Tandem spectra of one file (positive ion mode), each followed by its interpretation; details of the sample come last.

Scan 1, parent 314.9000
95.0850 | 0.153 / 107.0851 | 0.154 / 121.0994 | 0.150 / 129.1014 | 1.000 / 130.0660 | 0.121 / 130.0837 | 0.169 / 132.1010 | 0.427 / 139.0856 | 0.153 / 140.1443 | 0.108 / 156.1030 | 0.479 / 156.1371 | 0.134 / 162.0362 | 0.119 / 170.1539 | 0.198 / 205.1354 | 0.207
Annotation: Formula: undetermined. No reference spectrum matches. Eluted at 6.8 min.

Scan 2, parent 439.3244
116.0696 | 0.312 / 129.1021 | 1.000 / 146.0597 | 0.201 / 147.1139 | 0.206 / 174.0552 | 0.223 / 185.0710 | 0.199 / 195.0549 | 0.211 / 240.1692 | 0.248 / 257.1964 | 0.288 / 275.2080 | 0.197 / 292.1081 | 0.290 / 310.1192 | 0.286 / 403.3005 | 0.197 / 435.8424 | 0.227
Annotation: Mass differences fit 2 H2O to 403.3005. Fragments with one fitting formula: 116.0696 C5H10NO2+. Formula: undetermined. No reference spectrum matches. Eluted at 6.8 min.

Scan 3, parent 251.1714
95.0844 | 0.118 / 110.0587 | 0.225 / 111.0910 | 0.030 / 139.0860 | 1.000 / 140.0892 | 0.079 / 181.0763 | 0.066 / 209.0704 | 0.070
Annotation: Tentative formulas, best first: C14H23N2O2+ 0.10. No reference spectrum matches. Eluted at 6.8 min.

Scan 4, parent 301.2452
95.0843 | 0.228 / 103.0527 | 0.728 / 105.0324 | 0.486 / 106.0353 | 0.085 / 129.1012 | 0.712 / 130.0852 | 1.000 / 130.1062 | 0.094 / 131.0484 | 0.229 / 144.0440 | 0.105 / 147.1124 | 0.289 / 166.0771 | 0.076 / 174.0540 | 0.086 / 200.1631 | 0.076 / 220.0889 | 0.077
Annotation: Likely formula C16H32N2O3 ([M+H]+, ion C16H33N2O3+). Class: Carboxylic acids and derivatives. A better scan would help confirm this. Confidence 0.89. Eluted at 6.9 min.
Ranked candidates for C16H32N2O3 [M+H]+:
  Lys-C10:0, CCCCCCCCCC(=O)NC(CCCCN)C(=O)O 0.29
  none of these 0.71
Peak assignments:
  200.1631 C11H22NO2+
  147.1124 C6H15N2O2+
  131.0484 C9H7O+
  130.0852 C6H12NO2+
  105.0324 C7H5O+
  103.0527 C8H7+
  95.0843 C7H11+

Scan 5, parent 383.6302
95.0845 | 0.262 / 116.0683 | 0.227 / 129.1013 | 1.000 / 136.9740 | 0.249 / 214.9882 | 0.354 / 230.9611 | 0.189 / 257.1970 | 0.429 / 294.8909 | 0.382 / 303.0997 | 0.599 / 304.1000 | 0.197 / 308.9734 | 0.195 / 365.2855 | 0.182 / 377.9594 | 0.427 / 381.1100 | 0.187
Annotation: Fragments with one fitting formula: 116.0683 C5H10NO2+. Formula: undetermined. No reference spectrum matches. Eluted at 6.9 min.

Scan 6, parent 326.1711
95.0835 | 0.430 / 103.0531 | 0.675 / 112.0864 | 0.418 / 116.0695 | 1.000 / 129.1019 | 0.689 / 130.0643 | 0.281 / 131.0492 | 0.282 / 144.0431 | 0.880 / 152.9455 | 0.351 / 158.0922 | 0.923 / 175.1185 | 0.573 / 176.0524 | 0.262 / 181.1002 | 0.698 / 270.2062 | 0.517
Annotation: Fragments with one fitting formula: 116.0695 C5H10NO2+. Formula: undetermined. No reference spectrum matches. Eluted at 6.9 min.

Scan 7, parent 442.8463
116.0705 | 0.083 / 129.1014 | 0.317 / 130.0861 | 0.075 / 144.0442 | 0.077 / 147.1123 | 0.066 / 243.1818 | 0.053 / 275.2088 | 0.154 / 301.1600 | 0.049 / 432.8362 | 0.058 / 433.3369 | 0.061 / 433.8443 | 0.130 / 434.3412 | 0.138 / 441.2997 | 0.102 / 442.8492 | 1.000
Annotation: Fragments with one fitting formula: 116.0705 C5H10NO2+. Formula: undetermined. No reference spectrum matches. Eluted at 7.0 min.

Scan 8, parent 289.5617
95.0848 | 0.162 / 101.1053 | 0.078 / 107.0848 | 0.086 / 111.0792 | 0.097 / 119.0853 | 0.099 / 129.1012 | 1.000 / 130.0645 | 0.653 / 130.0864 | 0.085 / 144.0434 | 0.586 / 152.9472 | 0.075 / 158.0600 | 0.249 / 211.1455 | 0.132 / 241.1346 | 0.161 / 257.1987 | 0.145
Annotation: Formula: undetermined. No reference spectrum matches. Eluted at 7.0 min.

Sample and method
Organism or sample type: Photorhabdus or Xenorhabdus
MS platform: impact
Preparation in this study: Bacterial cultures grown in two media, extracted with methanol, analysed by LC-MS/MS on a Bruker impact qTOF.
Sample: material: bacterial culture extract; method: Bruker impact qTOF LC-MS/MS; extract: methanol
Data set: PhotoXeno Thai screen
Keywords: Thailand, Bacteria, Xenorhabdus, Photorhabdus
